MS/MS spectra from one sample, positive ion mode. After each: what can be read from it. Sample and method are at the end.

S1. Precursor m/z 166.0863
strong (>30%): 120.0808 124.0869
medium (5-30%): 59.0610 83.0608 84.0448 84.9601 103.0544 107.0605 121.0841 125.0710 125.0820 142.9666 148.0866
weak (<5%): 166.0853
[M+H]+ of C9H11NO2, probably Phenylalanine, NC(Cc1ccccc1)C(=O)O. tR 3.6 min.

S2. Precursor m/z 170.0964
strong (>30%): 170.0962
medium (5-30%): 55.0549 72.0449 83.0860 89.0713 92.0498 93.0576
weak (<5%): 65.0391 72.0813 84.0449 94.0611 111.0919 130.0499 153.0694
Ion formula C12H12N+; adduct and structure open. tR 3.7 min.

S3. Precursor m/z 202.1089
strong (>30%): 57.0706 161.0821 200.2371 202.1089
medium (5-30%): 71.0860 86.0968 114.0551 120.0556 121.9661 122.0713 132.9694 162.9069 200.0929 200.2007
Ion formula probably C10H12N5+. This spectrum alone may not be enough to confirm it. tR 3.7 min.

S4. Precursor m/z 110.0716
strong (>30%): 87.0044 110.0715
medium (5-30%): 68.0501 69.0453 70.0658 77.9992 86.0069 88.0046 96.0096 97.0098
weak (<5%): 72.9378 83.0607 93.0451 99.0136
Ion formula C5H8N3+; adduct and structure open. This scan alone may not settle the call. Some main peaks are unassigned, so the spectrum may be mixed. tR 3.7 min.

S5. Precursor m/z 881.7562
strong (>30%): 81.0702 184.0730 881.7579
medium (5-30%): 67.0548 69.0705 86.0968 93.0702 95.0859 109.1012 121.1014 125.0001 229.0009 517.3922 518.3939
By mass alone: 121.1014 C9H13+, 109.1012 C8H13+, 95.0859 C7H11+, 93.0702 C7H9+, 86.0968 C5H12N+, 81.0702 C6H9+, 69.0705 C5H9+, 67.0548 C5H7+. tR 3.7 min.

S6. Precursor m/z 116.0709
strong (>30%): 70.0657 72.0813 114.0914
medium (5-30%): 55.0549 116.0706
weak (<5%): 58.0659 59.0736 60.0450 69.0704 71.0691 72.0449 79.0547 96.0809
Tentatively Proline, O=C(O)C1CCCN1 (C5H9NO2, [M+H]+). tR 3.7 min.
Assigned peaks: 116.0706 C5H10NO2+ (precursor); 72.0813 C4H10N+ loss of CO2; 70.0657 C4H8N+ loss of CH2O2; 55.0549 C4H7+ loss of CH3NO2
Structure candidates for C5H9NO2 [M+H]+, most likely first: Proline, O=C(O)C1CCCN1: 0.67; 2-imino-3-methylbutanoic acid, CC(C)C(=N)C(=O)O: 0.04; 2-(prop-1-enylamino)acetic acid, CC=CNCC(=O)O: 0.03; other: 0.26

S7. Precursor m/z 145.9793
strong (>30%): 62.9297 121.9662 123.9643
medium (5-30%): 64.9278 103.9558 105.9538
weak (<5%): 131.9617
Likely inorganic or metal-containing ion. tR 3.7 min.

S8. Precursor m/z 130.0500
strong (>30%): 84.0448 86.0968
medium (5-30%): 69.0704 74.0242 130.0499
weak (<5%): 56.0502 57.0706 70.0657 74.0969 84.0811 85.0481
Ion formula C5H8NO3+; adduct and structure open. Some main peaks are unassigned, so the spectrum may be mixed. tR 3.7 min.

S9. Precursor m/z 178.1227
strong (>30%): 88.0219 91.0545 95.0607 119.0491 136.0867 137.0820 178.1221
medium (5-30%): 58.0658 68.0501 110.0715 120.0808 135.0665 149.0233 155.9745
Ion formula C11H16NO+; adduct and structure open. tR 3.7 min.

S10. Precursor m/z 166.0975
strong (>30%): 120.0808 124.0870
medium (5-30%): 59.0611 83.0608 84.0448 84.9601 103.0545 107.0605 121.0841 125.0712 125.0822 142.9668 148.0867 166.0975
C8H12N3O+; most likely C8H11N3O as [M+H]+. No structure assigned. tR 3.7 min.

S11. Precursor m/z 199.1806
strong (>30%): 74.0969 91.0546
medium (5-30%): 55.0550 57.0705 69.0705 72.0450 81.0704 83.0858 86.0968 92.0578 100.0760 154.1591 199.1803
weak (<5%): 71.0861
Ion formula probably C11H23N2O+. This spectrum alone may not be enough to confirm it. tR 3.7 min.
Assigned peaks: 199.1803 C11H23N2O+ (precursor); 154.1591 C10H20N+ loss of CH3NO; 100.0760 C5H10NO+ loss of C6H13N; 91.0546 C7H7+ loss of C4H16N2O; 86.0968 C5H12N+ loss of C6H11NO; 83.0858 C6H11+ loss of C5H12N2O; 81.0704 C6H9+ loss of C5H14N2O; 74.0969 C4H12N+ loss of C7H11NO; 72.0450 C3H6NO+ loss of C8H17N; 71.0861 C5H11+ loss of C6H12N2O; 69.0705 C5H9+ loss of C6H14N2O; 57.0705 C4H9+ loss of C7H14N2O; 55.0550 C4H7+ loss of C7H16N2O
Structure candidates for C11H22N2O [M+H]+, most likely first: 3-cyclohexyl-1,1-diethylurea, CCN(CC)C(=O)NC1CCCCC1: 0.23; other: 0.77

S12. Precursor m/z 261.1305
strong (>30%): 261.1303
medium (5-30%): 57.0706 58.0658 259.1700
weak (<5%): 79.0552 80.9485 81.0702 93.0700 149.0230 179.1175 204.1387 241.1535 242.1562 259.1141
Ion formula probably C10H22NaO6+. Another ion of the same compound would help confirm this. tR 3.7 min.

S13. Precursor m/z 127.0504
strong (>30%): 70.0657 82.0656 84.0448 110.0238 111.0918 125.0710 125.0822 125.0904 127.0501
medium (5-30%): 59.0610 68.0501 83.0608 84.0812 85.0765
C5H7N2O2+; most likely C5H6N2O2 as [M+H]+. No structure assigned. Some main peaks are unassigned, so the spectrum may be mixed. tR 3.7 min.

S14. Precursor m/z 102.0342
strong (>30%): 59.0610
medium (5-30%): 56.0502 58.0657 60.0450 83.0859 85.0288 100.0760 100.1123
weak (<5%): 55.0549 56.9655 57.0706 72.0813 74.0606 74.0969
No confident match or formula. tR 3.7 min.

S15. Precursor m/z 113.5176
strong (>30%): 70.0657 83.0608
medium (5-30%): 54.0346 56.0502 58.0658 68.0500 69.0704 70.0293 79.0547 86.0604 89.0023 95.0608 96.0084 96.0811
No confident match or formula. tR 3.7 min.

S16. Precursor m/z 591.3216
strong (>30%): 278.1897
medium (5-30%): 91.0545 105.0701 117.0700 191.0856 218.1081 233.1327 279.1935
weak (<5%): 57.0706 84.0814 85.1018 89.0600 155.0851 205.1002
Ion formula probably C38H43N2O4+. tR 3.7 min.
Assigned peaks: 278.1897 C20H24N+; 233.1327 C18H17+; 191.0856 C15H11+; 155.0851 C12H11+; 117.0700 C9H9+; 105.0701 C8H9+; 91.0545 C7H7+; 57.0706 C4H9+

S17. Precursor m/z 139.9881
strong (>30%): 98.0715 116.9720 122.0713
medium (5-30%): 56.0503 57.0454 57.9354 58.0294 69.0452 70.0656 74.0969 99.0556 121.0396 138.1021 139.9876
No confident match or formula. tR 3.7 min.

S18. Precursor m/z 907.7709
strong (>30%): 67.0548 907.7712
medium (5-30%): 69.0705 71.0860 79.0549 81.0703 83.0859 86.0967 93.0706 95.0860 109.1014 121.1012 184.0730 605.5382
By mass alone: 121.1012 C9H13+, 109.1014 C8H13+, 95.0860 C7H11+, 93.0706 C7H9+, 86.0967 C5H12N+, 83.0859 C6H11+, 81.0703 C6H9+, 79.0549 C6H7+, 71.0860 C5H11+, 69.0705 C5H9+, 67.0548 C5H7+. tR 3.7 min.

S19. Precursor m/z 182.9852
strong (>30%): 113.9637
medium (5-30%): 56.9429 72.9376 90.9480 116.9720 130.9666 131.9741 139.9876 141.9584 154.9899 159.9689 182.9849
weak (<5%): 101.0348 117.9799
Likely inorganic or metal-containing ion. tR 3.7 min.

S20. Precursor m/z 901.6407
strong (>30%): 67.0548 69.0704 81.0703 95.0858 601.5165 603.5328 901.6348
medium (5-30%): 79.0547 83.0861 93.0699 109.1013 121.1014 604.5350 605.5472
By mass alone: 121.1014 C9H13+, 109.1013 C8H13+, 95.0858 C7H11+, 93.0699 C7H9+, 83.0861 C6H11+, 81.0703 C6H9+, 79.0547 C6H7+, 69.0704 C5H9+, 67.0548 C5H7+. tR 3.7 min.

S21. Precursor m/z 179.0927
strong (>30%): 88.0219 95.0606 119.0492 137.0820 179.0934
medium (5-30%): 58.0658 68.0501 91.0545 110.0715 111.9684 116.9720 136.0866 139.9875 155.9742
Ion formula probably C8H11N4O+. tR 3.8 min.
Assigned peaks: 179.0934 C8H11N4O+ (precursor); 137.0820 C6H9N4+ loss of C2H2O; 136.0866 C7H10N3+ loss of HNCO; 110.0715 C5H8N3+ loss of C3H3NO; 95.0606 C5H7N2+ loss of C3H4N2O; 68.0501 C4H6N+ loss of C4H5N3O; 58.0658 C3H8N+ loss of C5H3N3O

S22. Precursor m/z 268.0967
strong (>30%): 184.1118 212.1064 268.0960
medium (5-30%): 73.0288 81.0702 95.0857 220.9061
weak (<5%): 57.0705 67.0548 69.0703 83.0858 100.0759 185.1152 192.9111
Ion formula probably C16H14NO3+. Likely class: Coumarins and derivatives. tR 3.8 min.
Assigned peaks: 268.0960 C16H14NO3+ (precursor); 212.1064 C14H14NO+ loss of C2O2; 184.1118 C13H14N+ loss of C3O3; 81.0702 C6H9+ loss of C10H5NO3; 73.0288 C3H5O2+ loss of C13H9NO; 67.0548 C5H7+
Structure candidates for C16H15NO4 [M+H-H2O]+, most likely first: Coumarin 343, O=C(O)c1cc2cc3c4c(c2oc1=O)CCCN4CCC3: 0.30; other: 0.70

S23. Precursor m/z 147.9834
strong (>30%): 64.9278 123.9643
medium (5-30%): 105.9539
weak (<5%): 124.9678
Likely inorganic or metal-containing ion. tR 3.8 min.

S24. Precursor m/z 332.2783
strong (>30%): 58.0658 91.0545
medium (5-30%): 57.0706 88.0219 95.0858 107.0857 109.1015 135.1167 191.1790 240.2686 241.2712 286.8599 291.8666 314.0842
By mass alone: 109.1015 C8H13+, 107.0857 C8H11+, 95.0858 C7H11+, 91.0545 C7H7+, 58.0658 C3H8N+. Tentative formulas, best first: C18H38NO4+ (61% of fragment height). tR 3.8 min.

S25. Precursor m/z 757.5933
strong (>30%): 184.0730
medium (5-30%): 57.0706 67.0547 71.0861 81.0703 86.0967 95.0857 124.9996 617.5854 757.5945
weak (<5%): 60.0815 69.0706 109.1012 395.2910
By mass alone: 95.0857 C7H11+, 86.0967 C5H12N+, 81.0703 C6H9+, 71.0861 C5H11+, 67.0547 C5H7+. tR 3.8 min.

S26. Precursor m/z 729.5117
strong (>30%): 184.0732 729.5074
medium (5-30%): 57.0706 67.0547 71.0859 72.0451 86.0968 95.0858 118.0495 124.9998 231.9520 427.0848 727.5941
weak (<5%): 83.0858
By mass alone: 118.0495 C4H8NO3+, 95.0858 C7H11+, 86.0968 C5H12N+, 83.0858 C6H11+, 72.0451 C3H6NO+, 71.0859 C5H11+, 67.0547 C5H7+, 57.0706 C4H9+. tR 3.8 min.

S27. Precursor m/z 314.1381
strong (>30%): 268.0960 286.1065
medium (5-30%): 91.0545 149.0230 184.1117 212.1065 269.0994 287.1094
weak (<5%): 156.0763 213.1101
Tentatively Coumarin 314, CCOC(=O)c1cc2cc3c4c(c2oc1=O)CCCN4CCC3 (C18H19NO4, [M+H]+). tR 3.8 min.
Assigned peaks: 286.1065 C16H16NO4+ loss of C2H4; 268.0960 C16H14NO3+ loss of C2H6O; 212.1065 C14H14NO+ loss of C4H6O3; 184.1117 C13H14N+ loss of C5H6O4; 149.0230 C8H5O3+ loss of C10H15NO; 91.0545 C7H7+
Structure candidates for C18H19NO4 [M+H]+, most likely first: Coumarin 314, CCOC(=O)c1cc2cc3c4c(c2oc1=O)CCCN4CCC3: 0.62; other: 0.38

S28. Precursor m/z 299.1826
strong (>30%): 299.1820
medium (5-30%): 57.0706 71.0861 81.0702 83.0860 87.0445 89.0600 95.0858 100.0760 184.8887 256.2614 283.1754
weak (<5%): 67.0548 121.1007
Ion formula probably C14H28NaO5+. tR 3.8 min.
Assigned peaks: 299.1820 C14H28NaO5+ (precursor); 121.1007 C9H13+ loss of C5H15NaO5; 95.0858 C7H11+; 89.0600 C4H9O2+; 87.0445 C4H7O2+; 83.0860 C6H11+; 81.0702 C6H9+; 71.0861 C5H11+; 67.0548 C5H7+; 57.0706 C4H9+
Structure candidates for C14H28O5 [M+Na]+, most likely first: 2,3,14-trihydroxytetradecanoic acid, O=C(O)C(O)C(O)CCCCCCCCCCCO: 0.23; 1,2,3,4,5-pentaoxacyclononadecane, C1CCCCCCCOOOOOCCCCCC1: 0.03; other: 0.74

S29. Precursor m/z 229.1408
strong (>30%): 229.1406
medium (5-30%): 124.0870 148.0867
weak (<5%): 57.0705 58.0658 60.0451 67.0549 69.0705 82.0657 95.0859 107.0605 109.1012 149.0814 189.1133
Ion formula probably C10H22NaO4+. Another ion of the same compound would help confirm this. tR 3.8 min.

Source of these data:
Acquired on: Q Exactive Plus
Preparation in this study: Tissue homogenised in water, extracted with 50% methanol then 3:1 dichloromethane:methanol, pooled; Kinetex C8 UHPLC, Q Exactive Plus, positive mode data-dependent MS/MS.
Run type: pooled QC
Method: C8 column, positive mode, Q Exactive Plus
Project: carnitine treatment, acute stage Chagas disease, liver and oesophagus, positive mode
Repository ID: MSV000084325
